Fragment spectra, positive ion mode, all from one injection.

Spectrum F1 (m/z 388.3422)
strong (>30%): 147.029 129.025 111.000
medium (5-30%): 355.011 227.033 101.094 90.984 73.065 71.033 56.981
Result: Ion formula probably C22H46NO4+. Some main peaks are unassigned, so the spectrum may be mixed. Retention 52.5 min.

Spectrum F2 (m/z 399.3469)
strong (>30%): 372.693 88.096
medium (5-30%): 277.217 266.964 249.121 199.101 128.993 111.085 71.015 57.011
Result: Ion formula probably C24H47O4+. Some main peaks are unassigned, so the spectrum may be mixed. Retention 52.5 min.

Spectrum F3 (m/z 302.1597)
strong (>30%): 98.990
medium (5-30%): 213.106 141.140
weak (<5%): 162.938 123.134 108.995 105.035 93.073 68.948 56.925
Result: Ion formula probably C14H24NO6+. A better scan would help confirm this. Some main peaks are unassigned, so the spectrum may be mixed. Retention 52.5 min.

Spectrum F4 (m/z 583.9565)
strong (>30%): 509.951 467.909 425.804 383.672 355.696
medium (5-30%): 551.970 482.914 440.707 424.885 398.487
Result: Reads as inorganic or metal-containing ion. (p = 0.65). Retention 52.5 min.

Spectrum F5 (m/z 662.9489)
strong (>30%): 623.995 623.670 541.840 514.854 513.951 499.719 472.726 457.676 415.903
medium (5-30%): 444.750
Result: Reads as inorganic or metal-containing ion. (p = 0.65). Retention 52.5 min.

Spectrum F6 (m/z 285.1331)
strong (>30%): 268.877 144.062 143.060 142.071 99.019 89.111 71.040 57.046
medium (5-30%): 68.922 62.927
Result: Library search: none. No formula scored well. Retention 52.5 min.

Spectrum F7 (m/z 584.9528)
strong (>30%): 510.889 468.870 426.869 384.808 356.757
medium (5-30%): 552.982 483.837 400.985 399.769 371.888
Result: Reads as inorganic or metal-containing ion. (p = 0.65). Retention 52.5 min.

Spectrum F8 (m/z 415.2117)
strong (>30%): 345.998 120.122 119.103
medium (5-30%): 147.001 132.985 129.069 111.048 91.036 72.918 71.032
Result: Ion formula probably C24H31O6+. A better scan would help confirm this. Some main peaks are unassigned, so the spectrum may be mixed. Retention 52.5 min.

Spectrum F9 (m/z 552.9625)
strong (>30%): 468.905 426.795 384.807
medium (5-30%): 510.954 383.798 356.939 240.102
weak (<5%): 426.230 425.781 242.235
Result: Reads as inorganic or metal-containing ion. (p = 0.65). Retention 52.5 min.

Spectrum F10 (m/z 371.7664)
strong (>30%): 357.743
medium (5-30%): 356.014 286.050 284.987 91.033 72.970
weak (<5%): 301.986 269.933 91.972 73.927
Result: Reads as inorganic or metal-containing ion. (p = 0.65). Retention 52.5 min.

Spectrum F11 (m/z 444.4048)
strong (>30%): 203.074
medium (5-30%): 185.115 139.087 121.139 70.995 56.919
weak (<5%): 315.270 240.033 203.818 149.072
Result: Ion formula C26H54NO4+; adduct and structure open. A better scan would help confirm this. Retention 52.5 min.

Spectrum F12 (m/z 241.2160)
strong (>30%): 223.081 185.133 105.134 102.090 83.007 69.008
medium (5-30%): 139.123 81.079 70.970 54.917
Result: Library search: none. No formula scored well. Retention 52.5 min.

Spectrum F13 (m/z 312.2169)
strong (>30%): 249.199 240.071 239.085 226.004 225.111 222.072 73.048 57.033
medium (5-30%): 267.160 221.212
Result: Ion formula probably C17H30NO4+. Some main peaks are unassigned, so the spectrum may be mixed. Retention 52.5 min.

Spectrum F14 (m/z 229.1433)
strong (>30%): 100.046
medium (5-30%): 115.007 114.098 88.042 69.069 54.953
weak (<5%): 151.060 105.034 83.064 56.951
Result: Ion formula probably C12H21O4+. Another ion of the same compound would help confirm this. Some main peaks are unassigned, so the spectrum may be mixed. Retention 52.5 min.

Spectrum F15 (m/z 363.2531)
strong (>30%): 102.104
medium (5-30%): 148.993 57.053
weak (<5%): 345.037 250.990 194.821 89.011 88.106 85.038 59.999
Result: Ion formula probably C22H35O4+. (p = 0.59). Retention 52.5 min.
Possible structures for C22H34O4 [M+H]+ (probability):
Diheptyl phthalate, CCCCCCCOC(=O)c1ccccc1C(=O)OCCCCCCC 0.20
not listed 0.80

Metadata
Organism or sample type: Homo sapiens
Acquired on: Orbitrap Eclipse
Material: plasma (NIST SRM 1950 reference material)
Method: MS/MS in quadrupole linear ion trap
Study: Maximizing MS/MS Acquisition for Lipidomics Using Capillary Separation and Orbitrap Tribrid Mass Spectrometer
Tags: lipidomics, nanoLC, tribrid instrument
